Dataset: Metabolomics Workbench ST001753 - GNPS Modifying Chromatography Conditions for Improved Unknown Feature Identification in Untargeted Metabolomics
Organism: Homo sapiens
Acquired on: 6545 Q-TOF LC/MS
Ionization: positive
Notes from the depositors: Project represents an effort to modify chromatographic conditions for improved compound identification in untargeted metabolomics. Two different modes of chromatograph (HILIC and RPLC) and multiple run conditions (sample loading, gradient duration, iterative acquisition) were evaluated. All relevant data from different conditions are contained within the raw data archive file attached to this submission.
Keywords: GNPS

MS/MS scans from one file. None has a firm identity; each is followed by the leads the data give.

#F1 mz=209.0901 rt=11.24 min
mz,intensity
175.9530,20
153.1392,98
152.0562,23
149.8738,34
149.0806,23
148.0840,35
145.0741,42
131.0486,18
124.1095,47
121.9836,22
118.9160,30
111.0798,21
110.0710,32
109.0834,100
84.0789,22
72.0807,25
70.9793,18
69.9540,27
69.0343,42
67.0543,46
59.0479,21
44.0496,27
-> Losses from the precursor: CH2O2 + H2O to 145.0741. By mass alone: 72.0807 C4H10N+, 67.0543 C5H7+, 44.0496 C2H6N+.

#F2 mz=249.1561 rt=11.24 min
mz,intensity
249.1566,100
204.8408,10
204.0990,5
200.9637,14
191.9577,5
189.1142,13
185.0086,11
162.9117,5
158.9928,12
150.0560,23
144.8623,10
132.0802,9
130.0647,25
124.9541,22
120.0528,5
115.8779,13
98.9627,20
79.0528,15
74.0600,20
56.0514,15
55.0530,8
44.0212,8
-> Tentative composition C12H22N2NaO2+. Another ion of the same compound would help confirm this.

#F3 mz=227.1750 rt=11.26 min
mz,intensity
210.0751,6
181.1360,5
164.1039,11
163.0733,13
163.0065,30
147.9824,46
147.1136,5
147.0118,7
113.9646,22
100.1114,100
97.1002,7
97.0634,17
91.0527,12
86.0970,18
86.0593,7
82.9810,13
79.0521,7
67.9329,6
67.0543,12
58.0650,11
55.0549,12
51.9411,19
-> C12H23N2O2+; most likely C12H22N2O2 as [M+H]+. No structure assigned.

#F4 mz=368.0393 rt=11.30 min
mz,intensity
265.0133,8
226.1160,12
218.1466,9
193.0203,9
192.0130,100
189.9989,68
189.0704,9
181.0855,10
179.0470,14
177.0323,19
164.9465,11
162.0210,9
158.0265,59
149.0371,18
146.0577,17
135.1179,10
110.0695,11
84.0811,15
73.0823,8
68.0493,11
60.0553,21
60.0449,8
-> By mass alone: 84.0811 C5H10N+, 68.0493 C4H6N+, 60.0449 C2H6NO+.

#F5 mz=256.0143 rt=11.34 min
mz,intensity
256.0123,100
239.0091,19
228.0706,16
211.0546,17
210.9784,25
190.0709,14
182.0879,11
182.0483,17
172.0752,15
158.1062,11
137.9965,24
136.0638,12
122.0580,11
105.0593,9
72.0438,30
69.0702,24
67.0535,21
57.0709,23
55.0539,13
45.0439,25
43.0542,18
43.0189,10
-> By mass alone: 55.0539 C4H7+, 43.0542 C3H7+.

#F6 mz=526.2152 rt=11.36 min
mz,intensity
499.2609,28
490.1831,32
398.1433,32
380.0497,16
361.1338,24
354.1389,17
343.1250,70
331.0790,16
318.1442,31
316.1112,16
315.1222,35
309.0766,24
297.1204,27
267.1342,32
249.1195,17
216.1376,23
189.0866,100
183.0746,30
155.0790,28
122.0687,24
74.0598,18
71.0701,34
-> By mass alone: 74.0598 C3H8NO+.

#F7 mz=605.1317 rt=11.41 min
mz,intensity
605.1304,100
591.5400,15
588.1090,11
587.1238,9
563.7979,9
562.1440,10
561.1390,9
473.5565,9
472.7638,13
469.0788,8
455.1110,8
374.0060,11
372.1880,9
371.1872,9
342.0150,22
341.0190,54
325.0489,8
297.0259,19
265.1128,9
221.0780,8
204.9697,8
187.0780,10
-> Losses from the precursor: H2O to 587.1238.

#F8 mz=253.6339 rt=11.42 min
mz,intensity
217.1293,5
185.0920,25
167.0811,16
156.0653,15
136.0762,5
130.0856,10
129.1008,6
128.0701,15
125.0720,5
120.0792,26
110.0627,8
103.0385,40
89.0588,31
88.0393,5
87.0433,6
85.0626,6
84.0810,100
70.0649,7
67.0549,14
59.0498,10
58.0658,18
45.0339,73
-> By mass alone: 45.0339 C2H5O+.

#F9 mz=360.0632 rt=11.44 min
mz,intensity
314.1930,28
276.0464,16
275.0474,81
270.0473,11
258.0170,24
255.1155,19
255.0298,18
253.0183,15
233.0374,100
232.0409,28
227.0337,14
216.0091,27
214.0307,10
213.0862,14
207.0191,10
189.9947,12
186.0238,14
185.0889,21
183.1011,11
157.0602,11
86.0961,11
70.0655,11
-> By mass alone: 157.0602 C6H9N2O3+, 86.0961 C5H12N+, 70.0655 C4H8N+.

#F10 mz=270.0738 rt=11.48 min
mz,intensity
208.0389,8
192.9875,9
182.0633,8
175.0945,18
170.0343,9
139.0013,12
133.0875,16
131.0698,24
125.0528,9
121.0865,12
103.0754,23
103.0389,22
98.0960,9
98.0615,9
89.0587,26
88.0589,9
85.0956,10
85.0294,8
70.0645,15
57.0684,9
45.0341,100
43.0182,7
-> By mass alone: 121.0865 C5H13O3+, 103.0754 C5H11O2+, 103.0389 C4H7O3+, 98.0960 C6H12N+, 70.0645 C4H8N+, 45.0341 C2H5O+, 43.0182 C2H3O+.

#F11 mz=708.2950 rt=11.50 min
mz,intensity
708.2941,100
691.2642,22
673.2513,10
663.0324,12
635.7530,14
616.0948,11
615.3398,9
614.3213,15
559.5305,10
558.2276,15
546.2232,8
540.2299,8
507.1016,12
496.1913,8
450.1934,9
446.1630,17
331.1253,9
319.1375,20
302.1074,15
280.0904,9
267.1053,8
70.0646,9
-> By mass alone: 70.0646 C4H8N+.

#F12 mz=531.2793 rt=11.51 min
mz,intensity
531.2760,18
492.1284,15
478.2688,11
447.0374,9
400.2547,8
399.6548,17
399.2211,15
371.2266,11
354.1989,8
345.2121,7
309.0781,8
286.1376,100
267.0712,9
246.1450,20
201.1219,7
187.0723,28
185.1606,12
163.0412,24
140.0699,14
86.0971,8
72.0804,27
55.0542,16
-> By mass alone: 86.0971 C5H12N+, 72.0804 C4H10N+, 55.0542 C4H7+.

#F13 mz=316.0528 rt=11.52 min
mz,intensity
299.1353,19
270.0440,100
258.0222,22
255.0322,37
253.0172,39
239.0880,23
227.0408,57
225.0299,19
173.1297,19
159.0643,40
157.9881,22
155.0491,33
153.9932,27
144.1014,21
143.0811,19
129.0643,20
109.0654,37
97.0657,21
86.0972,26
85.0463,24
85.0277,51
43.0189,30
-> By mass alone: 109.0654 C7H9O+, 86.0972 C5H12N+, 85.0277 C4H5O2+.

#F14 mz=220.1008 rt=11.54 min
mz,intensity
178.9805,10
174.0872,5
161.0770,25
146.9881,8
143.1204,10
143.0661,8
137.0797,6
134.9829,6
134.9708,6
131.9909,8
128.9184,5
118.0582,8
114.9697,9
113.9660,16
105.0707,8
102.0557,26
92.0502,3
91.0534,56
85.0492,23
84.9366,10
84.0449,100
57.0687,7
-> By mass alone: 84.0449 C4H6NO+.

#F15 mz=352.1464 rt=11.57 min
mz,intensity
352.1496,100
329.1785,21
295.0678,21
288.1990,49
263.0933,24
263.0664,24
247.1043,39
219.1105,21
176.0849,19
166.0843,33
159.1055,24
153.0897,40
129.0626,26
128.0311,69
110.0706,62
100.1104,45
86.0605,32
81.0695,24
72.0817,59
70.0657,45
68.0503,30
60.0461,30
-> By mass alone: 110.0706 C5H8N3+, 86.0605 C4H8NO+, 81.0695 C6H9+, 70.0657 C4H8N+.

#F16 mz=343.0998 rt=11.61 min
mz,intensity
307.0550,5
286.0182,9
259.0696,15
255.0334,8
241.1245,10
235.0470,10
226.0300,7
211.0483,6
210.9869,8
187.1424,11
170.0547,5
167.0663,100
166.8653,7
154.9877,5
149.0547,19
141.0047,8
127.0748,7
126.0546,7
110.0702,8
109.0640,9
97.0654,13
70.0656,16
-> By mass alone: 97.0654 C6H9O+, 70.0656 C4H8N+. Candidate ion formulas, none certain: C9H20N4O8P+, score 0.08.

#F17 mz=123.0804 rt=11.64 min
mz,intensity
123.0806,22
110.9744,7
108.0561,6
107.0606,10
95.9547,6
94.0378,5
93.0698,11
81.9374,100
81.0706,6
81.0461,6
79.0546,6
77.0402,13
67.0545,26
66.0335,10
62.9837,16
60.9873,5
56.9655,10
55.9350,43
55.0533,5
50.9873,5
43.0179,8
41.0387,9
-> Tentative composition C8H11O+. The call may need more than this one scan. Much of the strong signal is not assigned to this ion.

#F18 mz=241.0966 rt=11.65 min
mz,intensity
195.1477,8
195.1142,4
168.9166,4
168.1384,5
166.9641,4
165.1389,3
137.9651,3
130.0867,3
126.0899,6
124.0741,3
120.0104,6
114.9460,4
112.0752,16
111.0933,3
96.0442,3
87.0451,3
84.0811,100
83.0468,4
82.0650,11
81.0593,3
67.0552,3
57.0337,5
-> Tentative composition C14H13N2O2+.

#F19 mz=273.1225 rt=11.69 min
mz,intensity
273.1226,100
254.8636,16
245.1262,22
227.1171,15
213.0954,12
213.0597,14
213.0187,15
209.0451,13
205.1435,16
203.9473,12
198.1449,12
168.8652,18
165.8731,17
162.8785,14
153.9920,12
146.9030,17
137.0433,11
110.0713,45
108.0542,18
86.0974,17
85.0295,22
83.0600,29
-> Losses from the precursor: CH2O2 to 227.1171. By mass alone: 83.0600 C4H7N2+.

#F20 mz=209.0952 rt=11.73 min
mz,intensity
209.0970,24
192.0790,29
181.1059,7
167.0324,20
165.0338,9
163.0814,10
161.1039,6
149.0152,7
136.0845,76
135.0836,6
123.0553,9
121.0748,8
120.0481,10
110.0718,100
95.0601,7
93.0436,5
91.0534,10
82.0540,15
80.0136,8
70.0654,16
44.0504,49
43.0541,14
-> By mass alone: 91.0534 C7H7+, 70.0654 C4H8N+, 43.0541 C3H7+.

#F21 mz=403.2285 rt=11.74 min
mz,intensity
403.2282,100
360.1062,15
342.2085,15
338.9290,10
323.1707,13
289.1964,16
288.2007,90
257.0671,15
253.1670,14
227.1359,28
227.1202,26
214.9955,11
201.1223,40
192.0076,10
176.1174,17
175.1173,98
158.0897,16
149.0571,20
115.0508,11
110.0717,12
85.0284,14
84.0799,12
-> By mass alone: 85.0284 C4H5O2+, 84.0799 C5H10N+.

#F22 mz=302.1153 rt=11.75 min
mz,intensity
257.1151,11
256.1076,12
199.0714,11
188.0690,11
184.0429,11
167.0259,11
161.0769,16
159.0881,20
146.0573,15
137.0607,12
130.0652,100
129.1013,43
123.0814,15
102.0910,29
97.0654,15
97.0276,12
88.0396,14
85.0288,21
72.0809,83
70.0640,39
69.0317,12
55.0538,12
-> By mass alone: 130.0652 C9H8N+, 97.0654 C6H9O+, 88.0396 C3H6NO2+, 85.0288 C4H5O2+, 72.0809 C4H10N+, 55.0538 C4H7+.
